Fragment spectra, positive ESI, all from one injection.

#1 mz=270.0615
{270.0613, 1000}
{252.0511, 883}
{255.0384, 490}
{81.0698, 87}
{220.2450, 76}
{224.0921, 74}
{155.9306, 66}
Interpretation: Ion formula probably C12H16NO2S2+. A better scan would help confirm this. Eluted at 4.9 min.
Peak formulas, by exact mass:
  270.0613 C12H16NO2S2+ (precursor)
  255.0384 C11H13NO2S2+•
  252.0511 C12H14NOS2+ loss of H2O
  81.0698 C6H9+

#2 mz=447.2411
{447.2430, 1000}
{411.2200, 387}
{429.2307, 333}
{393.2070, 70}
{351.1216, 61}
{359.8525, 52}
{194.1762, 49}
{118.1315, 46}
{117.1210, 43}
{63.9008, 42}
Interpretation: Mass differences fit H2O to 429.2307, 2 H2O to 411.2200. Eluted at 4.9 min.

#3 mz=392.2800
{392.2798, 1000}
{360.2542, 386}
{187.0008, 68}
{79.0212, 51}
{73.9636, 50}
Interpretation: Ion formula probably C23H38NO4+. A better scan would help confirm this. Eluted at 5.0 min.
Possible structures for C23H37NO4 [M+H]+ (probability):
  0.27 CCN1CC2(C)CCC(OC)C34C5CC6C(OC)CC(O)(C(CC23)C14)C5C6O
  0.10 CCN1CC2(C)CCC(O)C34C5CC6C(OC)CC(O)(C(CC23)C14)C5C6OC
  0.04 CCN1CC2CCC(OC)C34C2CC(C)(C13)C1(O)CC(OC)C2CC4C1C2O
  0.59 not listed
Peak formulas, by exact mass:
  392.2798 C23H38NO4+ (precursor)
  360.2542 C22H34NO3+ loss of CH4O

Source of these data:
Sample origin: Rattus norvegicus
Instrument: Q Exactive
Preparation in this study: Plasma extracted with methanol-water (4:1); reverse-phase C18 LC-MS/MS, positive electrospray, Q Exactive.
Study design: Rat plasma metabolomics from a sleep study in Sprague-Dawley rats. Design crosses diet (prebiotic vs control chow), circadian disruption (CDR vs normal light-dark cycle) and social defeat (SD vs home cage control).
Light cycle: normal light-dark
Treatment: prebiotic diet
Time: day 60
Method: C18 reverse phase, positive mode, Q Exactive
Latitude and longitude as deposited: 40.10 N, 102.50 W
Extract: methanol-water (4:1)
Strain: Sprague-Dawley
Material: blood plasma
Data set: ONR Primary - Rat - plasma
MassIVE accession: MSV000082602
